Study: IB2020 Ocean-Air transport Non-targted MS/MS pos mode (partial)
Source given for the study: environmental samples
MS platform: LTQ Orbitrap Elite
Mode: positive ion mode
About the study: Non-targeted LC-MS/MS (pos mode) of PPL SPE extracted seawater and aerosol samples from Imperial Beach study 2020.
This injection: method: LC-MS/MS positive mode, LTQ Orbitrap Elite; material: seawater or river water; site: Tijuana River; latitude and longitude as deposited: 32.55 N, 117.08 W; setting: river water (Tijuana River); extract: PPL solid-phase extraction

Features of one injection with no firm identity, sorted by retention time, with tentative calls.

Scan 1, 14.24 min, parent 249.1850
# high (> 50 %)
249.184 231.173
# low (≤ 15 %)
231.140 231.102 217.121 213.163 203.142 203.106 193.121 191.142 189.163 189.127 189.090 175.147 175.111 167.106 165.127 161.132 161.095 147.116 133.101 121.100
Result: C16H25O2+; most likely C16H24O2 as [M+H]+. No structure assigned.
Annotated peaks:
- 249.184 = precursor
- 231.173 = C16H23O+
- 213.163 = C16H21+
- 203.142 = C14H19O+
- 193.121 = C12H17O2+
- 191.142 = C13H19O+
- 189.163 = C14H21+
- 189.127 = C13H17O+
- 175.147 = C13H19+
- 175.111 = C12H15O+
- 167.106 = C10H15O2+
- 165.127 = C11H17O+
- 161.132 = C12H17+
- 161.095 = C11H13O+
- 147.116 = C11H15+
- 121.100 = C9H13+

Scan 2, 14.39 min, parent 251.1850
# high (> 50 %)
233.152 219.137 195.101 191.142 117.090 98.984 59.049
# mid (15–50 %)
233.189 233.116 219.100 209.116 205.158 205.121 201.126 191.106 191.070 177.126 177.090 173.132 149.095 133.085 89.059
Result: Composition C12H27O5+; not identified further. A better scan would help confirm this.

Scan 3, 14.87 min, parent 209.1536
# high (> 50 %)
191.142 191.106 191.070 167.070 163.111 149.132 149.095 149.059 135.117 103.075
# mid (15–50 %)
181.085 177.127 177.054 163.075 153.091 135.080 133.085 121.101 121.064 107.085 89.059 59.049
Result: Precursor loses H2O to 191.142, CH4O to 177.127, C2H6O to 163.111, C2H4O2 to 149.132. Fragments with one fitting formula: 163.111 C11H15O+, 153.091 C9H13O2+, 149.132 C11H17+, 149.095 C10H13O+, 135.117 C10H15+, 135.080 C9H11O+, 121.101 C9H13+, 121.064 C8H9O+, 107.085 C8H11+, 103.075 C5H11O2+, 89.059 C4H9O2+, 59.049 C3H7O+.

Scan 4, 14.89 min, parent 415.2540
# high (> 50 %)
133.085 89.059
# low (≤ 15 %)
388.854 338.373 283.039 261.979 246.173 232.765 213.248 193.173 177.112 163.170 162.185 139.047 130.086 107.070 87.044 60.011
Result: Ranked ion formulas (unconfirmed): C18H39O10+ 0.72. If right, neutral C18H38O10, [M+H]+. Under C18H39O10+: fragments: 177.112 C8H17O4+, 107.070 C4H11O3+, 89.059 C4H9O2+, 87.044 C4H7O2+. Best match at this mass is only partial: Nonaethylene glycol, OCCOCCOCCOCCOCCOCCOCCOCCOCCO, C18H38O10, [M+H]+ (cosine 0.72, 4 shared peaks).

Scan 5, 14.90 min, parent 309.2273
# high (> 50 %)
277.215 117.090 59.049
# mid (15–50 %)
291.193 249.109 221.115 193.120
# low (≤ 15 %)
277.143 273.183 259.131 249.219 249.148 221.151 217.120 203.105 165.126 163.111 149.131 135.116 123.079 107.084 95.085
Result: [M+H]+ of C15H32O6; a weak lead is PPG (5), CC(O)COC(C)COC(C)COC(C)COC(C)CO or something close to it.
Possible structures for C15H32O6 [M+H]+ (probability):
- PPG (5), CC(O)COC(C)COC(C)COC(C)COC(C)CO: 0.41
- CC(O)COCC(C)OC(C)COCC(C)OC(C)CO: 0.06
- CC(O)COC(C)COCC(C)OCC(C)OCC(C)O: 0.05
- something else: 0.48
Annotated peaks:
- 193.120 = C12H17O2+
- 165.126 = C11H17O+
- 163.111 = C11H15O+
- 149.131 = C11H17+
- 135.116 = C10H15+
- 123.079 = C8H11O+
- 117.090 = C6H13O2+
- 107.084 = C8H11+
- 95.085 = C7H11+
- 59.049 = C3H7O+

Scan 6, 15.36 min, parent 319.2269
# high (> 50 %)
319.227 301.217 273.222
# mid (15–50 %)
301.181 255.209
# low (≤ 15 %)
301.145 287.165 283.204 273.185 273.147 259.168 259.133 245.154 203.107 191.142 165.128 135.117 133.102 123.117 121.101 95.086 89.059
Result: Composition C20H31O3+; not identified further. A better scan would help confirm this.

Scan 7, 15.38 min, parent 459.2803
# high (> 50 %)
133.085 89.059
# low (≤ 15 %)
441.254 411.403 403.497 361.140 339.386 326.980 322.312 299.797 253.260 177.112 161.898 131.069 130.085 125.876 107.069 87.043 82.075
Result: Likely decaethylene glycol, OCCOCCOCCOCCOCCOCCOCCOCCOCCOCCO or a close isomer (C20H42O11, [M+H]+). Class: Organooxygen compounds.
Possible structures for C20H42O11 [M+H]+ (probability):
- decaethylene glycol, OCCOCCOCCOCCOCCOCCOCCOCCOCCOCCO: 0.45
- something else: 0.55
Annotated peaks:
- 177.112 = C8H17O4+
- 131.069 = C6H11O3+
- 107.069 = C4H11O3+
- 89.059 = C4H9O2+
- 87.043 = C4H7O2+

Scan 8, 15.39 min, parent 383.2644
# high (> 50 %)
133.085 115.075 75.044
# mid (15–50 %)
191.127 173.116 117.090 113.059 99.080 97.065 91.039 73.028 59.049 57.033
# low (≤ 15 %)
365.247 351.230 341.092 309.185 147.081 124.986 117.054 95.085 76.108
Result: [M+H]+ of C18H38O8; a weak lead is CC(O)COC(C)COCC(COCC(C)OC(C)CO)OCC(C)O or something close to it. Class: Organooxygen compounds.
Annotated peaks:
- 191.127 = C9H19O4+
- 173.116 = C9H17O3+
- 117.090 = C6H13O2+
- 117.054 = C5H9O3+
- 115.075 = C6H11O2+
- 113.059 = C6H9O2+
- 99.080 = C6H11O+
- 97.065 = C6H9O+
- 95.085 = C7H11+
- 91.039 = C3H7O3+
- 75.044 = C3H7O2+
- 73.028 = C3H5O2+
- 59.049 = C3H7O+
- 57.033 = C3H5O+

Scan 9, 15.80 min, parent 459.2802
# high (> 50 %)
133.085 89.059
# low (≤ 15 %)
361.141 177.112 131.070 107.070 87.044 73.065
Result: Likely decaethylene glycol, OCCOCCOCCOCCOCCOCCOCCOCCOCCOCCO or a close isomer (C20H42O11, [M+H]+). Class: Organooxygen compounds.
Possible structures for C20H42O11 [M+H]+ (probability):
- decaethylene glycol, OCCOCCOCCOCCOCCOCCOCCOCCOCCOCCO: 0.45
- something else: 0.55
Annotated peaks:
- 177.112 = C8H17O4+
- 107.070 = C4H11O3+
- 89.059 = C4H9O2+
- 87.044 = C4H7O2+
